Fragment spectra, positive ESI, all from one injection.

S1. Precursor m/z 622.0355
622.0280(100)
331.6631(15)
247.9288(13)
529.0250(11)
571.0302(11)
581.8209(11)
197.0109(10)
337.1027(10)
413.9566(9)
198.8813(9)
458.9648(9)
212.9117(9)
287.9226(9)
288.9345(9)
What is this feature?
Likely inorganic or metal-containing ion. Confidence 0.65. tR 322 s.

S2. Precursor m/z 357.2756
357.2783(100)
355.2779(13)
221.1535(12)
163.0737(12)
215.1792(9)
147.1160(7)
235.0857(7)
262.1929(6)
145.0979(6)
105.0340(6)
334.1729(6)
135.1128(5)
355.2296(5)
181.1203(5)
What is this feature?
Low-mass fragments fit 147.1160 C11H15+, 135.1128 C5H15N2O2+. No formula scored well. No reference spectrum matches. tR 463 s.

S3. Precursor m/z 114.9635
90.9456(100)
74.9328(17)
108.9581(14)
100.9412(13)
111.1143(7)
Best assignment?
Likely inorganic or metal-containing ion. Confidence 0.80. tR 770 s.

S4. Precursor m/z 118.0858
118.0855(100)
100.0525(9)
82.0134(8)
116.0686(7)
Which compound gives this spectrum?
Tentative composition C5H12NO2+. tR 238 s.

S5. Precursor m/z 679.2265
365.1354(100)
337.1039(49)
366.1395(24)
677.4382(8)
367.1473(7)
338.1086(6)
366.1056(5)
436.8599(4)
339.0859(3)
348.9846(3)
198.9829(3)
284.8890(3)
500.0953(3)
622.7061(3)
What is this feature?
Formula candidates: C36H36N2NaO10+ 0.09. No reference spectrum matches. tR 390 s.

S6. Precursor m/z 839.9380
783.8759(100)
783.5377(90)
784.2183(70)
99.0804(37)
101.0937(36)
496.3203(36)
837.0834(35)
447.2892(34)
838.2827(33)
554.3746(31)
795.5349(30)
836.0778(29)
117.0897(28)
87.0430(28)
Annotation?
Mass differences fit C4H8 to 783.8759. Low-mass fragments fit 99.0804 C6H11O+. No formula scored well. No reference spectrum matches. tR 594 s.

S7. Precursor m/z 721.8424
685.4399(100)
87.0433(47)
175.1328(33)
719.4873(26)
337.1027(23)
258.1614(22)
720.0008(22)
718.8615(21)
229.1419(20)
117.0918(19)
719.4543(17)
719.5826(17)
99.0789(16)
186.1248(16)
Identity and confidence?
Low-mass fragments fit 117.0918 C6H13O2+, 87.0433 C4H7O2+. No formula scored well. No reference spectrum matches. tR 648 s.

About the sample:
Mass spectrometer: maXis
Run details: run type: blank
Title: Danone fermentation study
